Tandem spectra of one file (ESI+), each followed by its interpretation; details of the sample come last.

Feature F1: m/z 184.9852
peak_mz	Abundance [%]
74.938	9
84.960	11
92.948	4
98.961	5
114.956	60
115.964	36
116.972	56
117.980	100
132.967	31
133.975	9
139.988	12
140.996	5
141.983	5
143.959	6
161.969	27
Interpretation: Likely inorganic or metal-containing ion. Retention time: 305 s.

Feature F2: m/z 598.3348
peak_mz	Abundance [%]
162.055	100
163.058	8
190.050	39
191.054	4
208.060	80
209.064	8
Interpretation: Candidate ion formulas, none certain: C34H48NO8+ (92% of fragment height). Retention time: 279 s.

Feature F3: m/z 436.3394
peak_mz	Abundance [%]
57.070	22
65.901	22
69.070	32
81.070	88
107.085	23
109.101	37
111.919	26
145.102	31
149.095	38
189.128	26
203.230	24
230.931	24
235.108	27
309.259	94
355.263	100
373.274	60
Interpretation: Likely formula C26H42O4 ([M+NH4]+, ion C26H46NO4+). Class: Steroids and steroid derivatives. This scan alone may not settle the call. Retention time: 284 s.
Candidates for C26H42O4 [M+NH4]+, with the chance of each: CCOC(=O)CCC(C)C1CCC2C3CCC4CC(O)CCC4(C)C3CC(=O)C12C (in silico) (0.09); Maxacalcitol, C=C1C(=CC=C2CCCC3(C)C2CCC3C(C)OCCC(C)(C)O)CC(O)CC1O (0.04); CCC1C(=O)C2C3CCC(C(C)CCC(=O)O)C3(C)CCC2C2(C)CCC(O)CC12 (0.03); COC(=O)CCC(C)C1CCC2C3CCC4CC(OC)CCC4(C)C3CC(=O)C12C (0.03); other (0.81)
Assigned peaks: 57.070 C4H9+; 69.070 C5H9+; 81.070 C6H9+; 107.085 C8H11+; 109.101 C8H13+; 145.102 C11H13+; 149.095 C10H13O+; 189.128 C13H17O+; 309.259 C23H33+; 355.263 C24H35O2+ (loss of C2H11NO2); 373.274 C24H37O3+ (loss of C2H9NO)

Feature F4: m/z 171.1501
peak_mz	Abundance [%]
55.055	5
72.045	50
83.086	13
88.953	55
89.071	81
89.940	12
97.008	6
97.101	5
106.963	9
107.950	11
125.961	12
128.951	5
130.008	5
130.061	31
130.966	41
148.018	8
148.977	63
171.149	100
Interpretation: [M+H]+ of C9H18N2O, probably 3-Cyclohexyl-1,1-dimethylurea, CN(C)C(=O)NC1CCCCC1. Retention time: 228 s.

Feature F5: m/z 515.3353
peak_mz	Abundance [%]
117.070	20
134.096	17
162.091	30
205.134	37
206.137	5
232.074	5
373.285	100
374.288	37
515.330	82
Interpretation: Best ion formula, uncertain: C29H48NaO6+. This scan alone may not settle the call. Retention time: 261 s.

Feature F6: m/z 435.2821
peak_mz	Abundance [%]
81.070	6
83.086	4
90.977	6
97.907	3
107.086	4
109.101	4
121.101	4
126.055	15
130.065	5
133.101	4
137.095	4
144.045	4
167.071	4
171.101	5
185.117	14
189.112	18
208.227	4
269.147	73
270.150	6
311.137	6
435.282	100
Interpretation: Best ion formula, uncertain: C22H40N2NaO5+. Another ion of the same compound would help confirm this. Retention time: 219 s.
Assigned peaks: 81.070 C6H9+; 83.086 C6H11+; 107.086 C8H11+; 109.101 C8H13+; 121.101 C9H13+; 126.055 C6H8NO2+; 130.065 C9H8N+; 133.101 C10H13+; 137.095 C9H13O+; 144.045 C9H6NO+; 167.071 C9H11O3+; 171.101 C9H15O3+; 185.117 C10H17O3+; 189.112 C9H17O4+; 269.147 C11H22N2NaO4+; 435.282 C22H40N2NaO5+ precursor

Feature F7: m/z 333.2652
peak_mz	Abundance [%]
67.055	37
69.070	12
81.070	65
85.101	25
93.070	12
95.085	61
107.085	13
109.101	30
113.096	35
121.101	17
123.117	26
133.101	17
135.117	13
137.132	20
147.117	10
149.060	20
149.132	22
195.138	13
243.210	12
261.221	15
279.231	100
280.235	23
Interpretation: Low-mass fragments fit 133.101 C10H13+, 123.117 C9H15+, 121.101 C9H13+, 109.101 C8H13+, 107.085 C8H11+, 95.085 C7H11+, 93.070 C7H9+, 85.101 C6H13+, 81.070 C6H9+, 69.070 C5H9+, 67.055 C5H7+. Candidate ion formulas, none certain: C18H37O5+ (92% of fragment height). Retention time: 236 s.

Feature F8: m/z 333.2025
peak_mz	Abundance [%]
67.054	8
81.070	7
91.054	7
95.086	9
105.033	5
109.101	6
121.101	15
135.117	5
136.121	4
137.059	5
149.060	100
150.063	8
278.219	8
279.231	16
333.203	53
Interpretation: Likely formula C18H30O4 ([M+Na]+, ion C18H30NaO4+). Retention time: 261 s.
Assigned peaks: 67.054 C5H7+; 81.070 C6H9+; 91.054 C7H7+; 95.086 C7H11+; 105.033 C7H5O+; 109.101 C8H13+; 121.101 C9H13+; 135.117 C10H15+; 137.059 C8H9O2+; 149.060 C9H9O2+; 333.203 C18H30NaO4+ precursor

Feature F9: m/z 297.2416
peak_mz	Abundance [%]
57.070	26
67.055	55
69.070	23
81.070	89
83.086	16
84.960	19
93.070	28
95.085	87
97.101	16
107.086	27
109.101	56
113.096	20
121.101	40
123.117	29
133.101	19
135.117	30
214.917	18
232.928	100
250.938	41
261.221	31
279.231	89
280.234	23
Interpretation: Composition C18H33O3+; not identified further. Retention time: 262 s.
Assigned peaks: 57.070 C4H9+; 67.055 C5H7+; 69.070 C5H9+; 81.070 C6H9+; 83.086 C6H11+; 93.070 C7H9+; 95.085 C7H11+; 97.101 C7H13+; 107.086 C8H11+; 109.101 C8H13+; 113.096 C7H13O+; 121.101 C9H13+; 123.117 C9H15+; 133.101 C10H13+; 135.117 C10H15+; 261.221 C18H29O+ (loss of 2 H2O); 279.231 C18H31O2+ (loss of H2O)

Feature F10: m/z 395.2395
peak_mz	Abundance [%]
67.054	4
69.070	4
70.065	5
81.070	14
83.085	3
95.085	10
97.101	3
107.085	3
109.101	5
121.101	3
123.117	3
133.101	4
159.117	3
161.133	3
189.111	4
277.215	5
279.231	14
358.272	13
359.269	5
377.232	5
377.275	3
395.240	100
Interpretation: Low-mass fragments fit 161.133 C12H17+, 159.117 C12H15+, 133.101 C10H13+, 123.117 C9H15+, 121.101 C9H13+, 109.101 C8H13+, 107.085 C8H11+, 97.101 C7H13+, 95.085 C7H11+, 83.085 C6H11+, 81.070 C6H9+, 70.065 C4H8N+, 69.070 C5H9+, 67.054 C5H7+. Retention time: 241 s.

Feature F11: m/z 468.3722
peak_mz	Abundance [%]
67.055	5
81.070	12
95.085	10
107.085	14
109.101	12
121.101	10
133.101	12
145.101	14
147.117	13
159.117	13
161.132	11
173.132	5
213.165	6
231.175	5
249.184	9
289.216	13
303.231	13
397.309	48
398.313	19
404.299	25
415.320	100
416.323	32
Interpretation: Low-mass fragments fit 173.132 C13H17+, 161.132 C12H17+, 159.117 C12H15+, 147.117 C11H15+, 145.101 C11H13+, 133.101 C10H13+, 121.101 C9H13+, 109.101 C8H13+, 107.085 C8H11+, 95.085 C7H11+, 81.070 C6H9+. Retention time: 276 s.

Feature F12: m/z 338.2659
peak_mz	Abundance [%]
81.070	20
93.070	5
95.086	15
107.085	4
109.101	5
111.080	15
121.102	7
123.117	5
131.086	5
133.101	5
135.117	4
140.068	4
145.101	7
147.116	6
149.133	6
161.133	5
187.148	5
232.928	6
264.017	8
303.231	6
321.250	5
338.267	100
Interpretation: Neutral losses: H2O + NH3 to 303.231. Low-mass fragments fit 161.133 C12H17+, 135.117 C10H15+, 133.101 C10H13+, 131.086 C10H11+, 123.117 C9H15+, 121.102 C9H13+, 109.101 C8H13+, 107.085 C8H11+, 95.086 C7H11+, 93.070 C7H9+, 81.070 C6H9+. Candidate ion formulas, none certain: C20H36NO3+ (81% of fragment height). Retention time: 275 s.

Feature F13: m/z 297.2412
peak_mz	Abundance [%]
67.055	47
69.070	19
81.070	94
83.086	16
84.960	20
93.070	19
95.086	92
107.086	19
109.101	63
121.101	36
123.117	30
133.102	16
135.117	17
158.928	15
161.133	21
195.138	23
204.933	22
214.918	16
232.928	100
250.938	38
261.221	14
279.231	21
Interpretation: Composition C18H33O3+; not identified further. Retention time: 251 s.
Assigned peaks: 67.055 C5H7+; 69.070 C5H9+; 81.070 C6H9+; 83.086 C6H11+; 93.070 C7H9+; 95.086 C7H11+; 107.086 C8H11+; 109.101 C8H13+; 121.101 C9H13+; 123.117 C9H15+; 133.102 C10H13+; 135.117 C10H15+; 161.133 C12H17+; 195.138 C12H19O2+; 261.221 C18H29O+ (loss of 2 H2O); 279.231 C18H31O2+ (loss of H2O)

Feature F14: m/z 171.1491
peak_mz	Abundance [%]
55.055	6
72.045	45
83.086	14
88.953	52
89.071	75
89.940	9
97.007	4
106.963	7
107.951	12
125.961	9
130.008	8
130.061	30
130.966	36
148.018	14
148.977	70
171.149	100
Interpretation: [M+H]+ of C9H18N2O, probably 3-Cyclohexyl-1,1-dimethylurea, CN(C)C(=O)NC1CCCCC1. Retention time: 214 s.

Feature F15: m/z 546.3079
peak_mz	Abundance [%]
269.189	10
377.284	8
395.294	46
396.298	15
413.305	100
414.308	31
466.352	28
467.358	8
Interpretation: Composition C27H48NO8S+; not identified further. Class: Steroids and steroid derivatives. This scan alone may not settle the call. Retention time: 265 s.
Assigned peaks: 269.189 C19H25O+; 377.284 C24H41OS+; 413.305 C24H45O3S+; 466.352 C27H48NO5+ (loss of SO3)

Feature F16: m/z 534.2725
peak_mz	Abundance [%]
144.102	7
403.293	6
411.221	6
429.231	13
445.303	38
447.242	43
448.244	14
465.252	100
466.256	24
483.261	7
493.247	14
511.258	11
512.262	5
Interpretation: Candidate ion formulas, none certain: C29H41KN3O4+ (88% of fragment height); C25H44NO9S+ (90% of fragment height). Top candidate: [M+K]+ of C29H41N3O4. Assuming C29H41KN3O4+: fragment formulas: 493.247 C27H38KN2O4+, 465.252 C26H38KN2O3+, 447.242 C26H36KN2O2+, 429.231 C26H34KN2O+, 411.221 C26H32KN2+, 403.293 C24H39N2O3+, 144.102 C7H14NO2+. Retention time: 245 s.

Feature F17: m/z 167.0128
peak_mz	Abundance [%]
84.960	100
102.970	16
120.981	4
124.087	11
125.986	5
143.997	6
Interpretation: Likely inorganic or metal-containing ion. Retention time: 287 s.

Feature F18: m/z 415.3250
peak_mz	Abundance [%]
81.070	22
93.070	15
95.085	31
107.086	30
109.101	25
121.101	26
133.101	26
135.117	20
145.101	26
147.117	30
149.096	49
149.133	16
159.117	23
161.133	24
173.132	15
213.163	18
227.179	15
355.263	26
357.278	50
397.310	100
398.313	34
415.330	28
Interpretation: Low-mass fragments fit 173.132 C13H17+, 161.133 C12H17+, 159.117 C12H15+, 149.133 C11H17+, 147.117 C11H15+, 145.101 C11H13+, 135.117 C10H15+, 133.101 C10H13+, 121.101 C9H13+, 109.101 C8H13+, 107.086 C8H11+, 95.085 C7H11+, 93.070 C7H9+, 81.070 C6H9+. Retention time: 299 s.

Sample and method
Species: Mus musculus
Acquired on: Q Exactive
Strain: C57BL/6N
Material: feces
Method: C18 UHPLC, Q Exactive, positive mode
Dataset: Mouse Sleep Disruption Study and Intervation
Tags: Sleep Disruption
